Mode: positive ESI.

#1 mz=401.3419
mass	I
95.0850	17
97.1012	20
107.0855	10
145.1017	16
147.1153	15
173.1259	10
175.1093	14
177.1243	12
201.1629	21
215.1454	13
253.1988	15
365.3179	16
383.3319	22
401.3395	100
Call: Losses from the precursor: H2O to 383.3319. Ion formula C27H45O2+; adduct and structure open. RT = 492 s

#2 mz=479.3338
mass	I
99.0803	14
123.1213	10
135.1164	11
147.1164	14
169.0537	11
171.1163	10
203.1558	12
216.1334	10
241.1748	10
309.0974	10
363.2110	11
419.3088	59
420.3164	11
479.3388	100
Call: Tentative composition C26H48NaO6+. RT = 495 s

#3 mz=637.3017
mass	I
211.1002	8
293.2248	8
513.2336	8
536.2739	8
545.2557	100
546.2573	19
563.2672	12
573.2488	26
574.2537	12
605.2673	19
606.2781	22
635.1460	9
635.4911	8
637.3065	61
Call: Tentative composition C37H41N4O6+. Likely class: Tetrapyrroles and derivatives. Estimated probability 0.60. RT = 496 s.
Possible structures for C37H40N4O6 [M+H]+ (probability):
C=Cc1c(C)c2cc3[nH]c(cc4nc(c(CC(=O)OC)c5nc(cc1[nH]2)C(C)=C5C(=O)OC)C(CCC(=O)OC)C4C)c(C)c3C=C: 0.20
C=Cc1c(C)c2cc3nc(c(CC(=O)OC)c4nc(cc5[nH]c(cc1[nH]2)c(C)c5CC)C(C)=C4C(=O)OC)C(=CCC(=O)OC)C3C: 0.18
C=Cc1c2[nH]c(c1C)C=C1NC(=C3c4[nH]c(c(C)c4C(=O)C3C(=O)OC)C=c3[nH]c(c(C=O)c3CC)=C2)C(CCC(=O)OCC)C1C: 0.09
none of these: 0.53

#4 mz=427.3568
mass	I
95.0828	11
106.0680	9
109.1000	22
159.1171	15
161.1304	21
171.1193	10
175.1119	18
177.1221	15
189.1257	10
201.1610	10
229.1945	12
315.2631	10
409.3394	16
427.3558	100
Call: Ion formula C29H47O2+; adduct and structure open. RT = 498 s

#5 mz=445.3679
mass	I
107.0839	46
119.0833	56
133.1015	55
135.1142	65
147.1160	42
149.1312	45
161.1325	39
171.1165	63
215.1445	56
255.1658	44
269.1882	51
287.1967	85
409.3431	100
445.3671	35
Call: Tentative composition C29H49O3+. Some main peaks are unassigned, so the spectrum may be mixed. RT = 501 s

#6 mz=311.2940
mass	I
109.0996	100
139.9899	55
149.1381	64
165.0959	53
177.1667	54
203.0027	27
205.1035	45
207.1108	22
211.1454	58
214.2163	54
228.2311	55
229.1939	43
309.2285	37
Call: Tentative composition C20H39O2+. Some main peaks are unassigned, so the spectrum may be mixed. RT = 502 s

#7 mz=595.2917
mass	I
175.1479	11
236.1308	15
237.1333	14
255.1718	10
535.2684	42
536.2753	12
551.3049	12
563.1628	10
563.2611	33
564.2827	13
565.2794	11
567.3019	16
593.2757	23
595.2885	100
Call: Losses from the precursor: CH2O to 565.2794, CO2 to 551.3049. Tentative composition C35H39N4O5+. Likely class: Tetrapyrroles and derivatives. Estimated probability 0.62. RT = 504 s

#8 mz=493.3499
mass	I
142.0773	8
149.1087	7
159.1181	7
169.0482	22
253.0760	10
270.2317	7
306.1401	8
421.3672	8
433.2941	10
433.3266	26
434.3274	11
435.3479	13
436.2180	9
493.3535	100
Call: Tentative composition C27H50NaO6+. RT = 509 s

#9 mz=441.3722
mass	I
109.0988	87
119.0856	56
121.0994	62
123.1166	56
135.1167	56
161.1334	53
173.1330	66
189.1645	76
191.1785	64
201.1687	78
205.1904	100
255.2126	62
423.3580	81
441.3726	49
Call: Ion formula C30H49O2+; adduct and structure open. Likely class: Prenol lipids. Estimated probability 1.00. RT = 512 s

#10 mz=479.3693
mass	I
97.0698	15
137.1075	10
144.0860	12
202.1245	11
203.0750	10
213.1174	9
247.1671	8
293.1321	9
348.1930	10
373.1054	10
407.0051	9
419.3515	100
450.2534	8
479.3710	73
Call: Losses from the precursor: C2H4O2 to 419.3515. By mass alone: 137.1075 C8H13N2+. No confident formula. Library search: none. RT = 514 s

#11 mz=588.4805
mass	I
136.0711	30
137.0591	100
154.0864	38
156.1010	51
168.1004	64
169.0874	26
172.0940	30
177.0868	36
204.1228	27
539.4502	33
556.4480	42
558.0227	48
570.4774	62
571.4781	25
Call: Ion formula C33H66NO7+; adduct and structure open. A better scan would help confirm this. RT = 514 s

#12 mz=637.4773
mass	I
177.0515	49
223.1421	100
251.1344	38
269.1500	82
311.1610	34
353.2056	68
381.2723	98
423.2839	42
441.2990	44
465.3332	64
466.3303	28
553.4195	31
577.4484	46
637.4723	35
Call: Candidate ion formulas, none certain: C36H65N2O7+ 0.27. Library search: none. RT = 517 s

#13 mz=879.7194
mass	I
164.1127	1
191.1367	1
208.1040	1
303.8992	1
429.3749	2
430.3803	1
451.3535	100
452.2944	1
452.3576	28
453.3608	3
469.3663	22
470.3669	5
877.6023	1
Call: Tentative composition C58H96NaO4+. Likely class: Steroids and steroid derivatives. Estimated probability 0.88. RT = 518 s

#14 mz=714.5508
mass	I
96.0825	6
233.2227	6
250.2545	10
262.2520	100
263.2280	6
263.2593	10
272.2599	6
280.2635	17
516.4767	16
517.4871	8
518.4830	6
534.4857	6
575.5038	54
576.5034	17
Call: A weak lead: HexCer 34:2;O3, C40H75NO9, [M+H]+. Estimated probability 0.52. RT = 519 s

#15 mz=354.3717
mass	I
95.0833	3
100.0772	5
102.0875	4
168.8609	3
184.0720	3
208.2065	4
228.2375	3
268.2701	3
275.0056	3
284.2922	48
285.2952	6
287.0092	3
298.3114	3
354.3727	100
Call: Ion formula C23H48NO+; adduct and structure open. RT = 524 s

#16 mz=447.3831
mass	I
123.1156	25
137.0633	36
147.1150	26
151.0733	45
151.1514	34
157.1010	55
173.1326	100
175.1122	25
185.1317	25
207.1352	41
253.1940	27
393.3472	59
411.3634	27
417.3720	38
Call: Losses from the precursor: CH2O to 417.3720, 2 H2O to 411.3634. Tentative composition C29H51O3+. RT = 526 s

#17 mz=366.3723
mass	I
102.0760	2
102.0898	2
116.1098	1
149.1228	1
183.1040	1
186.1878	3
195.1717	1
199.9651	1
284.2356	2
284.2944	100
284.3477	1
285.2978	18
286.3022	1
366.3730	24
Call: Tentative composition C24H48NO+. A better scan would help confirm this. Estimated probability 0.75. RT = 530 s

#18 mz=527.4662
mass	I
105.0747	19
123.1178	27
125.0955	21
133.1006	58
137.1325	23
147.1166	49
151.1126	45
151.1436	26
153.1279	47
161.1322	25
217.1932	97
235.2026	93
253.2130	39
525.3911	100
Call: Tentative composition C32H63O5+. A better scan would help confirm this. RT = 530 s

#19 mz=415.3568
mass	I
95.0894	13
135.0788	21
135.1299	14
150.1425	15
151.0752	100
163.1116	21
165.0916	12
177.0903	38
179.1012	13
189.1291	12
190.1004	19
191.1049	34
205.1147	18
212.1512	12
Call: Tentative composition C28H47O2+. RT = 534 s

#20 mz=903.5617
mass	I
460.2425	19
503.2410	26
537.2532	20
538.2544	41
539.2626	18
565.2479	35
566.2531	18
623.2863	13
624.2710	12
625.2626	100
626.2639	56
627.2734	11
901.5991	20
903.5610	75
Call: Tentative composition C55H75N4O7+. Likely class: Tetrapyrroles and derivatives. Estimated probability 0.78. RT = 536 s.
Possible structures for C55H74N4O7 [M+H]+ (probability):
C=Cc1c(C)c2cc3nc(c4c5nc(cc6[nH]c(cc1[nH]2)c(C)c6CC)C(C)=C5C(=O)OC4(O)C(=O)OC)C(CCC(=O)OCC=C(C)CCCC(C)CCCC(C)CCCC(C)C)C3C: 0.18
C=Cc1c(C)c2cc3nc(c4c5nc(cc6[nH]c(cc1[nH]2)c(C)c6CC)C(C)=C5C1(O)OOC41C(=O)OC)C(CCC(=O)OCC=C(C)CCCC(C)CCCC(C)CCCC(C)C)C3C: 0.08
none of these: 0.74

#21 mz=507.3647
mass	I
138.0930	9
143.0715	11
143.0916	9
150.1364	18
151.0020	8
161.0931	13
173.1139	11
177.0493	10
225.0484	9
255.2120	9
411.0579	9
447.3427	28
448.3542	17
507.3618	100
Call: Losses from the precursor: C2H4O2 to 447.3427. By mass alone: 143.0916 C5H11N4O+. No confident formula. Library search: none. RT = 537 s

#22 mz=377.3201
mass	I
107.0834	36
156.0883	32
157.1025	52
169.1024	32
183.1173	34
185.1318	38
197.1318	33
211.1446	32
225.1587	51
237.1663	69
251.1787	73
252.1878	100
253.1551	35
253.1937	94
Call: Ion C28H41+, likely [M+H-2H2O]+ of C28H44O2; structure open. Some main peaks are unassigned, so the spectrum may be mixed. RT = 539 s

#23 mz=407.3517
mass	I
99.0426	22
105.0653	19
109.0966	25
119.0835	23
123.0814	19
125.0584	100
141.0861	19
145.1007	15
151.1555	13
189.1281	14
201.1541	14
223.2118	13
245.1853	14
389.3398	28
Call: Losses from the precursor: H2O to 389.3398. Tentative composition C26H47O3+. RT = 541 s

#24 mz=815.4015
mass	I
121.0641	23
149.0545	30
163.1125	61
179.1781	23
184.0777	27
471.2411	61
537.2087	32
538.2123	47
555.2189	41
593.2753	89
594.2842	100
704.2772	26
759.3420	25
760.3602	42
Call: Losses from the precursor: C4H8 to 759.3420. No confident formula. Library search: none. RT = 544 s

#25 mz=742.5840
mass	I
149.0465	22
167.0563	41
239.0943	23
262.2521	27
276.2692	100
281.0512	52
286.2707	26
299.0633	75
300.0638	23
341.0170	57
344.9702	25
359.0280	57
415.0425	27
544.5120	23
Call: No confident formula. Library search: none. RT = 545 s

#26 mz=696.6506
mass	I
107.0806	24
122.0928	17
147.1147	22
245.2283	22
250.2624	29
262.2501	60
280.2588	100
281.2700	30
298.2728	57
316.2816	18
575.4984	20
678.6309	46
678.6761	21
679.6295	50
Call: Ion formula C43H86NO5+; adduct and structure open. Some main peaks are unassigned, so the spectrum may be mixed. RT = 545 s

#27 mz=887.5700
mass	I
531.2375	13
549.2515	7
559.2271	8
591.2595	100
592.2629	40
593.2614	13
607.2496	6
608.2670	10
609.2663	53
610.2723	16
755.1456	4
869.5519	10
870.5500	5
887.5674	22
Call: Tentative composition C55H75N4O6+. A better scan would help confirm this. RT = 546 s

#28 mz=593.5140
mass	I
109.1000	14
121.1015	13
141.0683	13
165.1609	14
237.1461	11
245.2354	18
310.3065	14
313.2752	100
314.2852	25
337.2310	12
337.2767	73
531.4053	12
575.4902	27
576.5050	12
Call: Ion C37H69O5+, likely [M+H]+ of C37H68O5; structure open. RT = 552 s

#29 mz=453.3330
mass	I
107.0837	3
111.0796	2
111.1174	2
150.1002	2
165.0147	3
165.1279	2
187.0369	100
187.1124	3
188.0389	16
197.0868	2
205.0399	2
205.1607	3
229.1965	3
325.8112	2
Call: Tentative composition C28H46NaO3+. Estimated probability 0.58. RT = 555 s.
Possible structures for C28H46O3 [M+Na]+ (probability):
Cc1c(O)cc2c(c1C=O)OC(C)(CCCC(C)CCCC(C)CCCC(C)C)CC2: 0.11
Cc1cc(O)c(C=O)c2c1OC(C)(CCCC(C)CCCC(C)CCCC(C)C)CC2: 0.10
CC(=O)c1c(O)ccc2c1OC(C)(CCCC(C)CCCC(C)CCCC(C)C)CC2: 0.06
CC(=O)c1cc2c(cc1O)OC(C)(CCCC(C)CCCC(C)CCCC(C)C)CC2: 0.04
none of these: 0.69

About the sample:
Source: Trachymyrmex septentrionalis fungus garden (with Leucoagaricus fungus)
Acquired on: maXis
Study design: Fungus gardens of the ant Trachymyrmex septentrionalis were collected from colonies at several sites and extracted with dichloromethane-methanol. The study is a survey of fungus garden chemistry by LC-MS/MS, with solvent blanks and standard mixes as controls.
This injection: latitude and longitude as deposited: 34.41 N, 78.98 W; method: UPLC C18 reversed phase, maXis Q-TOF, ESI positive; health: healthy; extract: dichloromethane-methanol 2:1; material: fungus garden; setting: North Carolina (colony collection site)
Dataset: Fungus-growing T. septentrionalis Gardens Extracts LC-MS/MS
